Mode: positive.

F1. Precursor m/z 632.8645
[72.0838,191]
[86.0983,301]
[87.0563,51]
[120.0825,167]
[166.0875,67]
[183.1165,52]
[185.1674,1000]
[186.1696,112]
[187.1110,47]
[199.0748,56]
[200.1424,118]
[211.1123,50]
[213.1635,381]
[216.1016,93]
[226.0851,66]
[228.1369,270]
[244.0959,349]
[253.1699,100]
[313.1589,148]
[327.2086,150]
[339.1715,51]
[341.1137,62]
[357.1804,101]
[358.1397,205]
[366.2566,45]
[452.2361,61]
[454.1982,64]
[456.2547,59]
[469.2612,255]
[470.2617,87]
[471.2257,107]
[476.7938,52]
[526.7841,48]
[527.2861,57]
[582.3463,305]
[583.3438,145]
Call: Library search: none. No formula scored well. Fragments with one fitting formula: 120.0825 C8H10N+, 87.0563 C3H7N2O+. RT 4.8 min.

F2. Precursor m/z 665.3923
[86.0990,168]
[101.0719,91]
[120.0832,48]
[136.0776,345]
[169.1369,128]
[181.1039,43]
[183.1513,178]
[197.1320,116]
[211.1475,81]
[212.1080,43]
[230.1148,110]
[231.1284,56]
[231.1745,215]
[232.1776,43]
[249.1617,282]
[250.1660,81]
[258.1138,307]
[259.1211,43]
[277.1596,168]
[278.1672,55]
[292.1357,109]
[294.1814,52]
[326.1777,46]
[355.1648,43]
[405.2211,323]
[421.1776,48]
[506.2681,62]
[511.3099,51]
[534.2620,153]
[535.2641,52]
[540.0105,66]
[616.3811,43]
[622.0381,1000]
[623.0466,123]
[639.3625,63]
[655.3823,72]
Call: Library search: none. No formula scored well. Fragments with one fitting formula: 136.0776 C8H10NO+, 101.0719 C4H9N2O+. RT 4.9 min.

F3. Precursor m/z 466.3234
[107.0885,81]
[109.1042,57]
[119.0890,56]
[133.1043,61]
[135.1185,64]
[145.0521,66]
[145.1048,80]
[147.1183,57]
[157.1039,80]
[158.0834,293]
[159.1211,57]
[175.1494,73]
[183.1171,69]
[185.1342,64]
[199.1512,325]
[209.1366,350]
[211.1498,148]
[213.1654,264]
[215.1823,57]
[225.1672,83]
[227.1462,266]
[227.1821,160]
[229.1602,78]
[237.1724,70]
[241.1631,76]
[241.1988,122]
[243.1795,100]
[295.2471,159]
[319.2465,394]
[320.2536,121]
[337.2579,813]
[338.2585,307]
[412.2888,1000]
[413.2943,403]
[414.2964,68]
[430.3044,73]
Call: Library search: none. No formula scored well. Fragments with one fitting formula: 147.1183 C11H15+, 135.1185 C10H15+. RT 5.3 min.

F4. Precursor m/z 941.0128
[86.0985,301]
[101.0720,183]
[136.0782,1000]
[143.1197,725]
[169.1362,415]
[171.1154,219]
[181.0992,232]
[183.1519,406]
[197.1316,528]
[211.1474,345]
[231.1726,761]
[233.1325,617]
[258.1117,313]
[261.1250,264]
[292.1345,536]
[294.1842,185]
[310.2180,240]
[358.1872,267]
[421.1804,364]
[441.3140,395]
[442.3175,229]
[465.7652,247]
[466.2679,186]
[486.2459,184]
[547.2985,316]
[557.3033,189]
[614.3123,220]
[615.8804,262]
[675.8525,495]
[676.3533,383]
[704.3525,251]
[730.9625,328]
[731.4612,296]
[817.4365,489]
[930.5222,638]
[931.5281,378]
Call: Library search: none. No formula scored well. Fragments with one fitting formula: 143.1197 C7H15N2O+, 101.0720 C4H9N2O+. RT 5.3 min.

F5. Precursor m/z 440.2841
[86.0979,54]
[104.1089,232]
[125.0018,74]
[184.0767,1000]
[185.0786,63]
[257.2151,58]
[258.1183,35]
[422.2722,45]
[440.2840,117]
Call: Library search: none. No formula scored well. Fragments with one fitting formula: 104.1089 C5H14NO+, 86.0979 C5H12N+. RT 5.8 min.

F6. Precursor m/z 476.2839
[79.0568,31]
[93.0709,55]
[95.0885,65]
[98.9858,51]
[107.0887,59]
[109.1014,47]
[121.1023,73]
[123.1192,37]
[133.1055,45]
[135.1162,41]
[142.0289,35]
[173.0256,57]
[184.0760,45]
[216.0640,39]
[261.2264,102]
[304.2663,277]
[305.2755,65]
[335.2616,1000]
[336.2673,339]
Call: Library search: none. No formula scored well. Fragments with one fitting formula: 121.1023 C9H13+, 93.0709 C7H9+. RT 6.5 min.

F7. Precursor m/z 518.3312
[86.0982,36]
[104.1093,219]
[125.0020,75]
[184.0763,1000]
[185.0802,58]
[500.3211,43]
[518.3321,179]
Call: Likely formula C26H48NO7P ([M+H]+, ion C26H49NO7P+). Class: Glycerophospholipids. Confidence 0.89. RT 6.5 min.
Peak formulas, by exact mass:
518.3321 precursor
184.0763 C12H10NO+

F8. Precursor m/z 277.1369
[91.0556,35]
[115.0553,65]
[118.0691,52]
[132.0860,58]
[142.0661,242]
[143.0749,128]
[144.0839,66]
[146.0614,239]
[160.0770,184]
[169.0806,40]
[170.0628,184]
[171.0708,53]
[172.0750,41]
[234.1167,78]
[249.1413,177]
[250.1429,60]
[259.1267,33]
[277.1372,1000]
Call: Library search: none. Ranked ion formulas (unconfirmed): C15H21N2OS+ 0.83. If right, neutral C15H20N2OS, [M+H]+. If C15H21N2OS+: peaks explained: 259.1267 C15H19N2S+, 249.1413 C14H21N2S+, 169.0806 C8H13N2S+, 160.0770 C10H10NO+, 146.0614 C9H8NO+, 144.0839 C7H14NS+, 142.0661 C10H8N+, 132.0860 C6H14NS+, 118.0691 C5H12NS+, 115.0553 C9H7+, 91.0556 C7H7+. Precursor loses H2O to 259.1267, CO to 249.1413. RT 6.6 min.

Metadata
Source given for the study: food metagenome
Mass spectrometer: maXis
Material: food
Method: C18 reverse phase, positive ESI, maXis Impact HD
Extract: ethanol-water
Study: GFOP - Food - Plate1-26;28
Tags: Food, Global FoodOmics, GFOP, Beverage
Repository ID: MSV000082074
